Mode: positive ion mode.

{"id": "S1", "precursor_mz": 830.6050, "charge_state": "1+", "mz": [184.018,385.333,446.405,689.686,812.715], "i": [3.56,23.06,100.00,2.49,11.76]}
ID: The ion is C49H85NO7P+. This scan alone may not settle the call. RT = 3638 s

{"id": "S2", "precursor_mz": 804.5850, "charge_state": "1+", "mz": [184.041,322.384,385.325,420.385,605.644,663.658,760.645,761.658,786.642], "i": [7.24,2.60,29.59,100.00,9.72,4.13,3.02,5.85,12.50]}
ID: The ion is C47H83NO7P+. This scan alone may not settle the call. RT = 3645 s

{"id": "S3", "precursor_mz": 551.4996, "charge_state": "1+", "mz": [95.085,96.088,97.101,109.101,110.104,111.116,123.116,125.132,137.132,151.148,165.163,221.226,239.236,383.140,439.202,495.264,551.501], "i": [100.00,4.35,23.82,66.11,3.58,6.68,31.57,2.34,12.55,4.77,3.41,3.93,12.60,5.23,6.84,4.98,19.37], "annotation": ["C7H11+","","C7H13+","C8H13+","","C8H15+","C9H15+","","C10H17+","C11H19+","","","C16H31O+","","","","C35H67O4+ precursor"]}
ID: The ion is C35H67O4+. Estimated probability 1.00. RT = 3663 s

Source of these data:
Organism: Homo sapiens
Acquired on: LTQ Orbitrap Velos
Preparation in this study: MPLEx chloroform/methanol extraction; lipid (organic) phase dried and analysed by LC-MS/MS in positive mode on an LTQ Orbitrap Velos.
This injection: time: 24 hours; method: lipidomics, positive mode; treatment: mock infection; material: Calu-3 2B4 cells
Data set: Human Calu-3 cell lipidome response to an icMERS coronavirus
